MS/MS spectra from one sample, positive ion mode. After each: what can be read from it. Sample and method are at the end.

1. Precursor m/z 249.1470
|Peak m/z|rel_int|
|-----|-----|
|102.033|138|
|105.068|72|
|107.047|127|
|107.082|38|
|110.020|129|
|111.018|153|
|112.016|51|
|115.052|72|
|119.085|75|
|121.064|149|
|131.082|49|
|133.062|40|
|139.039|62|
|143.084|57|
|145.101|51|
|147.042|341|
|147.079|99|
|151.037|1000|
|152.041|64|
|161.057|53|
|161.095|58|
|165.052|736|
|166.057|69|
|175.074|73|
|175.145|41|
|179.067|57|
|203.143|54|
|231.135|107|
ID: Ion C15H21O3+, likely [M+H]+ of C15H20O3; structure open. Class: Prenol lipids. It comes off at 6.7 min.
Peaks:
105.068: C8H9+
107.047: C7H7O+
115.052: C9H7+
119.085: C9H11+
121.064: C8H9O+
139.039: C7H7O3+
143.084: C11H11+
145.101: C11H13+
147.079: C10H11O+
151.037: C8H7O3+ loss of C7H14
161.095: C11H13O+ loss of C4H8O2
175.074: C11H11O2+ loss of C4H10O
203.143: C14H19O+ loss of CH2O2
231.135: C15H19O2+ loss of H2O
Candidates, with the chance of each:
7-Deoxy-7,8-didehydrosydonic acid, CC(=CCCC(C)C)c1ccc(C(=O)O)cc1O as [M+H]+ (0.10)
3-hydroxy-4-(2-hydroxy-6-methylheptan-2-yl)benzoic acid, CC(C)CCCC(C)(O)c1ccc(C(=O)O)cc1O as [M+H-H2O]+ (0.03)
something else (0.87)

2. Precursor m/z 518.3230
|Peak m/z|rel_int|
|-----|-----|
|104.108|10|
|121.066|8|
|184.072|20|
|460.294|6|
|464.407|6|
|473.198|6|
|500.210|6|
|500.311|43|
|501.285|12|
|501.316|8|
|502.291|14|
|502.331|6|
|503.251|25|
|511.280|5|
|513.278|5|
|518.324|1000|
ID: Tentatively the lipid LPC 18:3 (C26H48NO7P, [M+H]+). It comes off at 7.8 min.
Peaks:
104.108: C5H14NO+
121.066: C8H9O+
184.072: C5H15NO4P+
500.311: C26H47NO6P+ loss of H2O
502.291: C25H45NO7P+ loss of CH4
518.324: precursor

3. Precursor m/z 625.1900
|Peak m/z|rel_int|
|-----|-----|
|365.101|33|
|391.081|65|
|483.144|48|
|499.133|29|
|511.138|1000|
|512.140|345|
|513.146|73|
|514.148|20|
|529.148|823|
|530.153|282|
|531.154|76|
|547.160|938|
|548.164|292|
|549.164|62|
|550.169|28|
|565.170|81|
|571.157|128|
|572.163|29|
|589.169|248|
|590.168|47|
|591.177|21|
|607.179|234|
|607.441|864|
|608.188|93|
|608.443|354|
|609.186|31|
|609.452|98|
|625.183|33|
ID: Ion formula probably C32H33O13+. It comes off at 7.8 min.
Peaks:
391.081: C22H15O7+
529.148: C30H25O9+ loss of C2H8O4
547.160: C30H27O10+ loss of C2H6O3
565.170: C30H29O11+ loss of C2H4O2
571.157: C32H27O10+ loss of 3 H2O
589.169: C32H29O11+ loss of 2 H2O
607.179: C32H31O12+ loss of H2O
625.183: precursor
Candidates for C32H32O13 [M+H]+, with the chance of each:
CC(=O)OC1C(C)CC(=O)C2=C(O)c3c(O)ccc(-c4ccc5c(c4O)C(=O)CC(CO)(C4OC(=O)CC4C)O5)c3OC21CO (0.07)
Diaporxanthone A, CC(=O)OC1C(C)CC(=O)C2=C(O)c3c(ccc(-c4ccc5c(c4O)C(=O)CC(CO)(C4OC(=O)CC4C)O5)c3O)OC21CO (0.06)
something else (0.87)

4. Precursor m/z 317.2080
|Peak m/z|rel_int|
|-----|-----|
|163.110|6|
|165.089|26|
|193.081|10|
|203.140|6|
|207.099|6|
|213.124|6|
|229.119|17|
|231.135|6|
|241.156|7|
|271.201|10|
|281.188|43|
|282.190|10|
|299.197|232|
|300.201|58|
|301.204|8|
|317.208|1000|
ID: Ion formula probably C15H29N2O5+. Possibly formed in the source. It comes off at 9.3 min.
Peaks:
165.089: C10H13O2+
193.081: C6H13N2O5+
229.119: C10H17N2O4+ loss of C5H12O
271.201: C14H27N2O3+ loss of CH2O2
281.188: C15H25N2O3+ loss of 2 H2O
299.197: C15H27N2O4+ loss of H2O
317.208: precursor

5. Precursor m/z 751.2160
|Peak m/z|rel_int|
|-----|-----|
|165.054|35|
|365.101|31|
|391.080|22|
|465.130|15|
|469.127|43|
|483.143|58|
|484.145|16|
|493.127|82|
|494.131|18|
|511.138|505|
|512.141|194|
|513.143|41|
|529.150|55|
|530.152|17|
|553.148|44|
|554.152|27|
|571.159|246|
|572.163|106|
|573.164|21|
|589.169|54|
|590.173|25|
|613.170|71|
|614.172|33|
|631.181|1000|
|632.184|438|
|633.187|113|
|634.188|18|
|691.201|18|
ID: [M+H]+ of C38H38O16; probably CC(=O)OCC12Oc3c(-c4ccc(O)c5c4OC4(COC(C)=O)C(C(=O)CC(C)C4OC(C)=O)C5=O)ccc(O)c3C(=O)C1C(=O)CC(C)C2OC(C)=O or a near isomer. It comes off at 9.3 min.
Peaks:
469.127: C28H21O7+
483.143: C29H23O7+
493.127: C30H21O7+
571.159: C32H27O10+
589.169: C32H29O11+
631.181: C34H31O12+
Candidates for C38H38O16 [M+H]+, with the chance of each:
CC(=O)OCC12Oc3c(-c4ccc(O)c5c4OC4(COC(C)=O)C(C(=O)CC(C)C4OC(C)=O)C5=O)ccc(O)c3C(=O)C1C(=O)CC(C)C2OC(C)=O (0.31)
Dicerandrol C, CC(=O)OCC12Oc3ccc(-c4ccc5c(c4O)C(=O)C4=C(O)CC(C)C(OC(C)=O)C4(COC(C)=O)O5)c(O)c3C(=O)C1=C(O)CC(C)C2OC(C)=O (0.08)
Phomoxanthone B, CC(=O)OCC12Oc3ccc(-c4ccc(O)c5c4OC4(COC(C)=O)C(=C(O)CC(C)C4OC(C)=O)C5=O)c(O)c3C(=O)C1=C(O)CC(C)C2OC(C)=O (0.07)
something else (0.54)

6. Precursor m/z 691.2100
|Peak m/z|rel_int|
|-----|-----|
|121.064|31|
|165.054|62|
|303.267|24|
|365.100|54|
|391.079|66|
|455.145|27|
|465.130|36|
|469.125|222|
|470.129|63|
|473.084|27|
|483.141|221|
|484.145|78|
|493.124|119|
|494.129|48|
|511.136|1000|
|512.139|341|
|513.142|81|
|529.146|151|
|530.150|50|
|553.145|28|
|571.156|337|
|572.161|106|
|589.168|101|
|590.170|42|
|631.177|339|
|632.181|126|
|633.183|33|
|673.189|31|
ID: Ion formula probably C36H35O14+. This ion alone may not settle the call. It comes off at 9.4 min.
Peaks:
165.054: C9H9O3+
365.100: C21H17O6+
391.079: C22H15O7+
469.125: C28H21O7+
483.141: C29H23O7+
493.124: C30H21O7+
511.136: C30H23O8+
529.146: C30H25O9+
571.156: C32H27O10+
589.168: C32H29O11+
631.177: C34H31O12+ loss of C2H4O2

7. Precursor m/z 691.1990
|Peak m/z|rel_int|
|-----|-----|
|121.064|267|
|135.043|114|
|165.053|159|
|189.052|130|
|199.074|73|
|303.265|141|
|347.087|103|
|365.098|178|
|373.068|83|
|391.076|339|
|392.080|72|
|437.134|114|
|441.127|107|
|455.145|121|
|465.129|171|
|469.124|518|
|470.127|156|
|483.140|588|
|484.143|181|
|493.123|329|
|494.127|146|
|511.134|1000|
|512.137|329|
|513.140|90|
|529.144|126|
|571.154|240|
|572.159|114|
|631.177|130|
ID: Ion formula probably C36H35O14+. This ion alone may not settle the call. It comes off at 9.4 min.
Peaks:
121.064: C8H9O+
135.043: C8H7O2+
165.053: C9H9O3+
199.074: C13H11O2+
391.076: C22H15O7+
437.134: C28H21O5+
441.127: C16H25O14+
455.145: C28H23O6+
465.129: C29H21O6+
469.124: C28H21O7+
483.140: C29H23O7+
493.123: C30H21O7+
511.134: C30H23O8+
529.144: C30H25O9+
571.154: C32H27O10+
631.177: C34H31O12+ loss of C2H4O2

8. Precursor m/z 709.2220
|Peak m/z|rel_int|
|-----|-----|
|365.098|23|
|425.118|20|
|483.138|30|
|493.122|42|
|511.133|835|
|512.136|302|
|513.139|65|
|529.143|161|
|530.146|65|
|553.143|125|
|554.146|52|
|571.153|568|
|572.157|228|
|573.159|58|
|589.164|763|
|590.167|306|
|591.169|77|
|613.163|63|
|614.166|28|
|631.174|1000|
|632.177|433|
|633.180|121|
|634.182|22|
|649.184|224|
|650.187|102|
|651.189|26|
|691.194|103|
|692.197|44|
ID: [M+H]+ of C36H36O15; a weak lead is 12-deacetylphomoxanthone, CC(=O)OCC12Oc3c(-c4ccc(O)c5c4OC4(CO)C(=C5O)C(=O)CC(C)C4OC(C)=O)ccc(O)c3C(O)=C1C(=O)CC(C)C2OC(C)=O or something close to it. Class: Benzopyrans. It comes off at 9.4 min.
Peaks:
493.122: C19H25O15+
511.133: C30H23O8+
529.143: C30H25O9+
571.153: C32H27O10+
589.164: C32H29O11+
613.163: C34H29O11+ loss of C2H8O4
631.174: C34H31O12+ loss of C2H6O3
649.184: C34H33O13+ loss of C2H4O2
691.194: C36H35O14+ loss of H2O

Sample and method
Source given for the study: Fungi
Mass spectrometer: Xevo G2-S QTof
Study design: Fungal isolates from the Brazilian Amazon, obtained from different sources, were cultured on solid medium and extracted for untargeted metabolomics. Each isolate is profiled once, so the design is a survey without defined comparison groups.
Material: fungal culture
Method: Xevo G2-S QTof, ESI positive, reverse phase C18
Medium: solid medium
Extract: ethyl acetate (100%)
Dataset: Fungi from Brazilian amazon - MMSRG
